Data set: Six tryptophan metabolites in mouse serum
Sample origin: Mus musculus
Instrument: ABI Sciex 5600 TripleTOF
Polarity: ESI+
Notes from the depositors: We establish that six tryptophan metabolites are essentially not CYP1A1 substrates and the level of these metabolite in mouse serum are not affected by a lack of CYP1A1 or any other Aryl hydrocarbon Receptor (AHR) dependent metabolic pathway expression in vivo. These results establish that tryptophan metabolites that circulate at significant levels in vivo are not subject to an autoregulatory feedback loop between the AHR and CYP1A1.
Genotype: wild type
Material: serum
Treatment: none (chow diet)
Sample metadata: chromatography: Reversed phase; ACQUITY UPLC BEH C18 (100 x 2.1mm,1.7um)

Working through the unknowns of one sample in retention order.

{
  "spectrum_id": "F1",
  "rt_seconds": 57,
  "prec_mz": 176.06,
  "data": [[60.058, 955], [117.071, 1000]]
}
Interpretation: Likely inorganic or metal-containing ion. This scan alone may not settle the call. Confidence 0.78.

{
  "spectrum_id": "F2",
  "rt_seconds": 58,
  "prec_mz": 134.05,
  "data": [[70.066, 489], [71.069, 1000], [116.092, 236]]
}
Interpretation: Likely inorganic or metal-containing ion. This scan alone may not settle the call. Confidence 0.78.

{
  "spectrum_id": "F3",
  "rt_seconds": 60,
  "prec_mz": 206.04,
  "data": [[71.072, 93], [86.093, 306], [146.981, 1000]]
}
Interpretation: Likely inorganic or metal-containing ion. This scan alone may not settle the call. Confidence 0.78.

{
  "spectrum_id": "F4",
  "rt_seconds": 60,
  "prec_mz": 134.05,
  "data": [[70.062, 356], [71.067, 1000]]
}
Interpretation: Likely inorganic or metal-containing ion. This scan alone may not settle the call. Confidence 0.78.

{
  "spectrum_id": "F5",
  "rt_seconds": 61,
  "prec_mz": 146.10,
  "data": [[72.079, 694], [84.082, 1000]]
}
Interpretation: Likely inorganic or metal-containing ion. This scan alone may not settle the call. Confidence 0.77.

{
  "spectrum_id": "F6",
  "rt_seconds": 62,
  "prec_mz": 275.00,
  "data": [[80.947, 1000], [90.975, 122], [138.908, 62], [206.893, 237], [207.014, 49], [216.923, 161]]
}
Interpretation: Likely inorganic or metal-containing ion. Confidence 0.80.

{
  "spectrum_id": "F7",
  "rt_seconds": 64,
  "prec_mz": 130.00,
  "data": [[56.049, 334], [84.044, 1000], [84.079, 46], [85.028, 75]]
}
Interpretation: Likely inorganic or metal-containing ion. This scan alone may not settle the call. Confidence 0.78.

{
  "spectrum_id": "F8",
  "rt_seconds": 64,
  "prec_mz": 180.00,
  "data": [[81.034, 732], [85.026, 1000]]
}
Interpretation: Likely inorganic or metal-containing ion. This scan alone may not settle the call. Confidence 0.78.

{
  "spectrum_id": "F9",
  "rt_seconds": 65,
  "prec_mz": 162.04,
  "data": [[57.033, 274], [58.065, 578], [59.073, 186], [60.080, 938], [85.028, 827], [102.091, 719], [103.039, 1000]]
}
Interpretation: Small ions: 103.039 C4H7O3+, 85.028 C4H5O2+, 58.065 C3H8N+, 57.033 C3H5O+.

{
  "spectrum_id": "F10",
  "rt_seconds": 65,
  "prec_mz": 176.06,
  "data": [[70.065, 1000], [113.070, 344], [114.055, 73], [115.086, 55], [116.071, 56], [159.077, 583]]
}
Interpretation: Likely inorganic or metal-containing ion. This scan alone may not settle the call. Confidence 0.78.

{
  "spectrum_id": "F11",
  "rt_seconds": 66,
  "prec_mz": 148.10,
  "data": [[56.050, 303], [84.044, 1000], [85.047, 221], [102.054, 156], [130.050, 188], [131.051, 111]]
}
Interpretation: Likely inorganic or metal-containing ion. This scan alone may not settle the call. Confidence 0.78.

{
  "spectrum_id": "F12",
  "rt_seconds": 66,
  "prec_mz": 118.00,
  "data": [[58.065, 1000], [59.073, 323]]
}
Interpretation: Likely inorganic or metal-containing ion. This scan alone may not settle the call. Confidence 0.78.

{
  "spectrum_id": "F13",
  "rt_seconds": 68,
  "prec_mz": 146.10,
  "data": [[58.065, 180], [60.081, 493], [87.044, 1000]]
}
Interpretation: Likely inorganic or metal-containing ion. This scan alone may not settle the call. Confidence 0.78.

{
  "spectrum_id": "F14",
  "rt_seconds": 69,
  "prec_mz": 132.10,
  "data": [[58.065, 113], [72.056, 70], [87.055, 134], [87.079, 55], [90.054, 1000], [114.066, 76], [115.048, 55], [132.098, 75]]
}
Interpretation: Small ions: 58.065 C3H8N+.

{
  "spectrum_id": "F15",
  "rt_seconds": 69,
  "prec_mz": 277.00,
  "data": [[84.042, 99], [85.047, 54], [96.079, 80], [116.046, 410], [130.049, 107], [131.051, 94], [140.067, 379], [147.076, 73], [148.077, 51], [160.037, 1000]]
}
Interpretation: Likely inorganic or metal-containing ion. This scan alone may not settle the call. Confidence 0.78.

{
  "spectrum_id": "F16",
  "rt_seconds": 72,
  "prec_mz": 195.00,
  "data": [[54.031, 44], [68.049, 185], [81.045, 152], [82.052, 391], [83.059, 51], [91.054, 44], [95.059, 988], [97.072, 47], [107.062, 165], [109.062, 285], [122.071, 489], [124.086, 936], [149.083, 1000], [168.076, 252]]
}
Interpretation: Not annotated.
